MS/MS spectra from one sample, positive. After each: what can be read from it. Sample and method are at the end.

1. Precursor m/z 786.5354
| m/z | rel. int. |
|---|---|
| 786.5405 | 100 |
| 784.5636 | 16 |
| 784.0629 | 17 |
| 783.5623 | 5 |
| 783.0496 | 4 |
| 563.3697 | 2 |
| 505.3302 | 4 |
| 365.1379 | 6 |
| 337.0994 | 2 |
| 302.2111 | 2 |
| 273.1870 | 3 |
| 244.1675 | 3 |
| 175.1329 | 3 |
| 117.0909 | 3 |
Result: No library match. Formula: undetermined. Fragments with one fitting formula: 117.0909 C6H13O2+. Retention 519 s.

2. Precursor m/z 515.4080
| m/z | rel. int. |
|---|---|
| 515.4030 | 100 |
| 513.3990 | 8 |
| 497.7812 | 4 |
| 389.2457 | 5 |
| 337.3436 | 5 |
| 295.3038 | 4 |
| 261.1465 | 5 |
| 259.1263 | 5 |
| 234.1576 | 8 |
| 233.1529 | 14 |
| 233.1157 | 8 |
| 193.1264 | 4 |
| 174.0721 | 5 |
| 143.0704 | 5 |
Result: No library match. Formula: undetermined. Fragments with one fitting formula: 143.0704 C7H11O3+. Retention 520 s.

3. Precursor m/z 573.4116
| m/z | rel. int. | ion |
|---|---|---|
| 573.4127 | 100 | precursor |
| 571.4441 | 5 |  |
| 571.4067 | 5 |  |
| 570.4687 | 5 |  |
| 337.1167 | 5 |  |
| 319.1850 | 3 |  |
| 318.1686 | 7 |  |
| 317.1727 | 45 | C17H26NaO4+ |
| 291.1977 | 2 |  |
| 291.1553 | 3 | C15H24NaO4+ |
| 261.1066 | 3 |  |
| 171.1118 | 3 |  |
| 93.0688 | 3 | C7H9+ |
| 87.0442 | 4 | C4H7O2+ |
Result: Best ion formula, uncertain: C33H58NaO6+. This scan alone may not settle the call. Estimated probability 0.76. Retention 521 s.

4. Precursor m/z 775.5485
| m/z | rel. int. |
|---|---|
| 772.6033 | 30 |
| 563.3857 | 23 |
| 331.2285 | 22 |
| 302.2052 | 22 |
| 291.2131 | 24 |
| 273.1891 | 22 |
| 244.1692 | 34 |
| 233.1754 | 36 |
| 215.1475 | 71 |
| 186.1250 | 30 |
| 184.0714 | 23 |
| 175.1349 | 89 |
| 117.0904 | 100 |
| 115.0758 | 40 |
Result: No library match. Formula: undetermined. Fragments with one fitting formula: 115.0758 C6H11O2+. Retention 513 s.

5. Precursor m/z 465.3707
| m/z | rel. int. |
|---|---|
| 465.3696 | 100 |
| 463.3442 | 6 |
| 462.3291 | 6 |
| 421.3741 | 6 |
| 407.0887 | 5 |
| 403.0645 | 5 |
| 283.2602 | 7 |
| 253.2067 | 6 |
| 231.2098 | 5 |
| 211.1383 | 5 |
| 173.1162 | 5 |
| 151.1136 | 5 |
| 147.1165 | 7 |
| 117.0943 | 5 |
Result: Best ion formula, uncertain: C30H50NaO2+. Retention 521 s.

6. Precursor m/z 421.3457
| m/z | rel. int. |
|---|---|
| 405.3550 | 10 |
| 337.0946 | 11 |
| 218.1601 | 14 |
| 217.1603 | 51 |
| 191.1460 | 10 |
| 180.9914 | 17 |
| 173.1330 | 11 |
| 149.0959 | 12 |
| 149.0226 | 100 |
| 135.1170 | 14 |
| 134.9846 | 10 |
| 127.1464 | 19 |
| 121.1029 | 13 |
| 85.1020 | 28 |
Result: Best ion formula, uncertain: C30H45O+. This scan alone may not settle the call. Retention 519 s.

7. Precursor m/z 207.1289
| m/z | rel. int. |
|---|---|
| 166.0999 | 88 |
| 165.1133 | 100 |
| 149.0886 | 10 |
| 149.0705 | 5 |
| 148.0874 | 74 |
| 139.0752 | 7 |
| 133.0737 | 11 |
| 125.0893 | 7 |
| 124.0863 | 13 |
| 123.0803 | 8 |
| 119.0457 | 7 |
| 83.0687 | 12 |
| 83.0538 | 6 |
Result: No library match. Formula: undetermined. Retention 510 s.

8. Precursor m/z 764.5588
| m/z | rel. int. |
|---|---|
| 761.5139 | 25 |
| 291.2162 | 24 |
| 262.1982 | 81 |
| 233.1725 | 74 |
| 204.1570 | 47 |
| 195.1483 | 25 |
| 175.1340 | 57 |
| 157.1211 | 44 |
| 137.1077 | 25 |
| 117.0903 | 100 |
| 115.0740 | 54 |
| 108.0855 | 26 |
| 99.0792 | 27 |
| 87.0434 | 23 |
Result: Best ion formula, uncertain: C44H79NO7P+. This scan alone may not settle the call. Retention 515 s.

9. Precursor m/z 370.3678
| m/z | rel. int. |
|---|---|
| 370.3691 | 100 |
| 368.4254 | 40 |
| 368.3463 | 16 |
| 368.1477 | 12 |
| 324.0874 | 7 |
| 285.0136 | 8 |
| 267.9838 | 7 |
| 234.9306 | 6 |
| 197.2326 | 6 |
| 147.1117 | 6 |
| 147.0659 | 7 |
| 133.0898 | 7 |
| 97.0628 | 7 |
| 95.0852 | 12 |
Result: The ion is C23H48NO2+. This scan alone may not settle the call. Retention 520 s.

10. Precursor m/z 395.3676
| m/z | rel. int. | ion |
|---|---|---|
| 395.3668 | 100 | precursor |
| 173.1313 | 5 | C13H17+ |
| 161.1309 | 5 |  |
| 159.1173 | 15 | C12H15+ |
| 157.1011 | 7 | C12H13+ |
| 147.1156 | 6 |  |
| 145.1009 | 22 | C11H13+ |
| 133.1016 | 9 | C10H13+ |
| 131.0851 | 6 | C10H11+ |
| 119.0839 | 4 |  |
| 109.1012 | 6 | C8H13+ |
| 95.0851 | 7 | C7H11+ |
| 85.1001 | 4 | C6H13+ |
| 81.0696 | 10 | C6H9+ |
Result: Best ion formula, uncertain: C29H47+. Likely class: Steroids and steroid derivatives. Estimated probability 0.88. Retention 500 s.
Possible structures (probability): Ikshusterol, CCC(CCC(C)C1CCC2C3C(O)C=C4CC(O)CCC4(C)C3CCC12C)C(C)C as [M+H-2H2O]+ (0.19) | Stigmast-4-ene-3,6-diol, CCC(CCC(C)C1CCC2C3CC(O)C4=CC(O)CCC4(C)C3CCC12C)C(C)C as [M+H-2H2O]+ (0.04) | CCC(CCC(C)C1CCC2C3C=CC4=CC=CCC4(C)C3CCC12C)C(C)C as [M+H]+ (0.04) | other (0.73)

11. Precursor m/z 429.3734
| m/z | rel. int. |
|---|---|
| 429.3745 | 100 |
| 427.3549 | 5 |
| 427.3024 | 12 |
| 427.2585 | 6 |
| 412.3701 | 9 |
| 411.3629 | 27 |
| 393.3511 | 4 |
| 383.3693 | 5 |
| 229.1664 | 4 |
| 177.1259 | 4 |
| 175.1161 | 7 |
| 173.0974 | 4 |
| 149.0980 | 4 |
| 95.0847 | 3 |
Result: The ion is C29H49O2+. Retention 509 s.

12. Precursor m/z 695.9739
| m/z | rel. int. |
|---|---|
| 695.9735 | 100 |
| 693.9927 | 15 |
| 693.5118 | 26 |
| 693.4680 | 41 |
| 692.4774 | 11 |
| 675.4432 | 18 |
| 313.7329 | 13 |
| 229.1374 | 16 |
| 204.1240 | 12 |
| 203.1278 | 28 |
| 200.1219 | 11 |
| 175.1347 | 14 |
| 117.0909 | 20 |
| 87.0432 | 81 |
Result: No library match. Formula: undetermined. Fragments with one fitting formula: 117.0909 C6H13O2+, 87.0432 C4H7O2+. Retention 507 s.

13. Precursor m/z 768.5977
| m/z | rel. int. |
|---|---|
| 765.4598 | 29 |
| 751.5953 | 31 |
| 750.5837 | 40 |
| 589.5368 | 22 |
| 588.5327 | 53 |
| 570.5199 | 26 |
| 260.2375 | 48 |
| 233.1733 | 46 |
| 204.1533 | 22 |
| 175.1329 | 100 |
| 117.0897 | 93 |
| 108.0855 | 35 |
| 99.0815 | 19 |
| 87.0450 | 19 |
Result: Tentatively the lipid HexCer 38:3;O3 (C44H81NO9, [M+H]+). Retention 514 s.

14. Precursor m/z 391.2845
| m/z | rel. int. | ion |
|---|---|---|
| 173.1275 | 4 |  |
| 168.0386 | 3 |  |
| 167.0362 | 10 |  |
| 159.1153 | 11 |  |
| 150.0229 | 6 |  |
| 149.0229 | 100 | C8H5O3+ |
| 147.1150 | 4 |  |
| 145.0982 | 9 |  |
| 133.1020 | 4 | C10H13+ |
| 131.0861 | 6 | C10H11+ |
| 121.1022 | 4 |  |
| 113.1326 | 9 | C8H17+ |
| 109.1009 | 5 | C8H13+ |
| 81.0692 | 6 | C6H9+ |
Result: C24H39O4+; most likely C24H38O4 as [M+H]+. No structure assigned. Likely class: Benzene and substituted derivatives. Estimated probability 0.90. Retention 500 s.

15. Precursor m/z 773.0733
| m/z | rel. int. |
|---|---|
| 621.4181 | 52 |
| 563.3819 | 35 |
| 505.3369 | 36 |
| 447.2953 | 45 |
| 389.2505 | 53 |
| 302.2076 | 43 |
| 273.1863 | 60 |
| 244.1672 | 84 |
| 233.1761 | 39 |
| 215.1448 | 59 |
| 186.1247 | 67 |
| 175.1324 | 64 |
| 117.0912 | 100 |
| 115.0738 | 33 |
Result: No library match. Formula: undetermined. Fragments with one fitting formula: 117.0912 C6H13O2+. Retention 516 s.

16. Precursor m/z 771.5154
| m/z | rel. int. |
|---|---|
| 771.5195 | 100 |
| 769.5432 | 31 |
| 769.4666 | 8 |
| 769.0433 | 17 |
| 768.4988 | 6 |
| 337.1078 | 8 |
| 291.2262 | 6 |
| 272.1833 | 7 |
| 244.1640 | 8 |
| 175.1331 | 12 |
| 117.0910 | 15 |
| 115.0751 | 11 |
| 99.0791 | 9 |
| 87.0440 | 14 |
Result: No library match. Formula: undetermined. Fragments with one fitting formula: 117.0910 C6H13O2+, 115.0751 C6H11O2+, 87.0440 C4H7O2+. Retention 521 s.

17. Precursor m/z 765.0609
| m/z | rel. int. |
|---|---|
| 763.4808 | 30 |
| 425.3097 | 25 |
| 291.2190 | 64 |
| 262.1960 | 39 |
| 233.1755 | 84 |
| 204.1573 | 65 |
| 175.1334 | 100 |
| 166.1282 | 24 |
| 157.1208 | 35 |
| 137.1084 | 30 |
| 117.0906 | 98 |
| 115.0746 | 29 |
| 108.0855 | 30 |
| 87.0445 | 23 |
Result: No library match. Formula: undetermined. Fragments with one fitting formula: 87.0445 C4H7O2+. Retention 517 s.

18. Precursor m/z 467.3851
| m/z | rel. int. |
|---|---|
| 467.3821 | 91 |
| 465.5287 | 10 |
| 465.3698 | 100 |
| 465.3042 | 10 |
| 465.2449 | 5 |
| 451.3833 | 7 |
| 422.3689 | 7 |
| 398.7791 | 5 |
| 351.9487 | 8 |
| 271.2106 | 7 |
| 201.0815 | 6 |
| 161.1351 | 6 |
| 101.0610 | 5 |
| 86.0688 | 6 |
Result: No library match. Formula candidates: C27H51N2O4+, score 0.09. Retention 520 s.

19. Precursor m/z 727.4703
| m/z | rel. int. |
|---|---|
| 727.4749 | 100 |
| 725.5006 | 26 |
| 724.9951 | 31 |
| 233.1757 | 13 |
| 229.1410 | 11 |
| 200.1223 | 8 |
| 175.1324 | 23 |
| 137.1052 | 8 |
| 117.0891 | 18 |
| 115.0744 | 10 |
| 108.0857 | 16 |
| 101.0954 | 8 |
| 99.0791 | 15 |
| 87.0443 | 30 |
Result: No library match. Formula: undetermined. Fragments with one fitting formula: 87.0443 C4H7O2+. Retention 515 s.

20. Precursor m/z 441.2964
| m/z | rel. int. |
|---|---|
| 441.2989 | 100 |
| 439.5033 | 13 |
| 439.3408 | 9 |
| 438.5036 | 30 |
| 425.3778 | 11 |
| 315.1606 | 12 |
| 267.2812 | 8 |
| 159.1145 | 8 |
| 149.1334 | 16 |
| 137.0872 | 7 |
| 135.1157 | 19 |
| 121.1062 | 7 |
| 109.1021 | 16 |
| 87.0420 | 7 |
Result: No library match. Formula: undetermined. Retention 521 s.

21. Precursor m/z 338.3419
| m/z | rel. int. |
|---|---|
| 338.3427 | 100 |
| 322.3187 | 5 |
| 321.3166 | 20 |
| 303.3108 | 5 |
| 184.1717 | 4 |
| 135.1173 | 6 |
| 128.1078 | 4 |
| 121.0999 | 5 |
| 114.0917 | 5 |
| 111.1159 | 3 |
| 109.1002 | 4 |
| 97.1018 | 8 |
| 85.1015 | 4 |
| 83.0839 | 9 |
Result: The ion is C22H44NO+. This scan alone may not settle the call. Retention 501 s.

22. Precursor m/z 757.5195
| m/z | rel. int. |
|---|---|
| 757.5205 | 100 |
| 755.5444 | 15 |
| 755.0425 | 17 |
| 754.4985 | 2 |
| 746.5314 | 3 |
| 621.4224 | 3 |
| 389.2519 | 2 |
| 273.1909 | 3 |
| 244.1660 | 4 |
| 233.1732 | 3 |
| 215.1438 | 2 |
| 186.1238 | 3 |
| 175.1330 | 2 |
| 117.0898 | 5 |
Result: Best ion formula, uncertain: C41H75NO9P+. What was isolated is the M+1 isotope of that ion. Retention 504 s.

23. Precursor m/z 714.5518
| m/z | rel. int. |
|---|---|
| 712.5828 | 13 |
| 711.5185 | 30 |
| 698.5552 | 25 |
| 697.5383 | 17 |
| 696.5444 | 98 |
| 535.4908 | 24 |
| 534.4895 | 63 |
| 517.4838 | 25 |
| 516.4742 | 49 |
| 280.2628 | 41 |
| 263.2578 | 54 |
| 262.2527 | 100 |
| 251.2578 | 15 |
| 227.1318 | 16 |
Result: The ion is C40H76NO9+. This scan alone may not settle the call. Retention 512 s.

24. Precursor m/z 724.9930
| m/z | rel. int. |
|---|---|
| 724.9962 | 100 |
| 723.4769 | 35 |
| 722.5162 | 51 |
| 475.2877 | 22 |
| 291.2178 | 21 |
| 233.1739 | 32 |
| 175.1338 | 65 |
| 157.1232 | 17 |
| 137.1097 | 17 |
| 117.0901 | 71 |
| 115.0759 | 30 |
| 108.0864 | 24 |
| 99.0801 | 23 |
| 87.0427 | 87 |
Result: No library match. Formula: undetermined. Fragments with one fitting formula: 115.0759 C6H11O2+, 99.0801 C6H11O+. Retention 517 s.

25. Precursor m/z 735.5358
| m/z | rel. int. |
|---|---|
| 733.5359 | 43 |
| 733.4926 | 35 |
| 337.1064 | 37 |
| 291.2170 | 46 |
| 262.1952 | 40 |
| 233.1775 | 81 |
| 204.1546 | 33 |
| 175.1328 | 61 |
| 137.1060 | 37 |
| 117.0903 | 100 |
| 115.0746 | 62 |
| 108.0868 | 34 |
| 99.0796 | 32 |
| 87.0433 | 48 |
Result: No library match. Formula: undetermined. Fragments with one fitting formula: 87.0433 C4H7O2+. Retention 507 s.

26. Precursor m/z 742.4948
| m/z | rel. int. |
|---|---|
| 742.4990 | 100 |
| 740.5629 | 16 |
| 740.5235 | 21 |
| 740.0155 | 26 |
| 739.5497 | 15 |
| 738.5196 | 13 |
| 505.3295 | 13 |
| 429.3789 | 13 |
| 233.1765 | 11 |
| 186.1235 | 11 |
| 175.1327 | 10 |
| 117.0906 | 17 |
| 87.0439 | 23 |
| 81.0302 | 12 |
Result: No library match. Formula: undetermined. Fragments with one fitting formula: 87.0439 C4H7O2+. Retention 511 s.

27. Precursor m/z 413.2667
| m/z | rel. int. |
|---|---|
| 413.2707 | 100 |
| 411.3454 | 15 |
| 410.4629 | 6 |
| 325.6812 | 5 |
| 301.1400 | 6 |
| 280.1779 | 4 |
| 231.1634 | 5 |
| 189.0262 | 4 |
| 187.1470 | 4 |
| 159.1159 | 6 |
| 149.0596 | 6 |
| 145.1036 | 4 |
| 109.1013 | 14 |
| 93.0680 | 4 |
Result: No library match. Formula: undetermined. Fragments with one fitting formula: 159.1159 C12H15+, 109.1013 C8H13+. Retention 500 s.

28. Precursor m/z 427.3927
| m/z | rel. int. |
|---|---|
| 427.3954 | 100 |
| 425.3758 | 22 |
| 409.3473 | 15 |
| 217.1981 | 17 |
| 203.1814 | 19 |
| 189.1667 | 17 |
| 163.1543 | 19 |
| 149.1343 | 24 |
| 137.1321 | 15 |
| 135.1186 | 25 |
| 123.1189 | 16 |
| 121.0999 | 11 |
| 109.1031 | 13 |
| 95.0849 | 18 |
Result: The ion is C30H51O+. Retention 520 s.

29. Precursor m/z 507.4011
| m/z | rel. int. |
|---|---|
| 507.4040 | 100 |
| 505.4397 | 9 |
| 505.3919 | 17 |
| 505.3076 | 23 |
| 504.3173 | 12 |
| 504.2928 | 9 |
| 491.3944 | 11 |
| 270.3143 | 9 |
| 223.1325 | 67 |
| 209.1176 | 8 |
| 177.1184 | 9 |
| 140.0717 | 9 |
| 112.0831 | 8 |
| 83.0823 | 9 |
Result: Best ion formula, uncertain: C29H56NaO5+. This scan alone may not settle the call. Retention 508 s.

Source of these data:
Source: Homo sapiens
Acquired on: maXis
Material: feces
Title: Danone fermentation study
Accession: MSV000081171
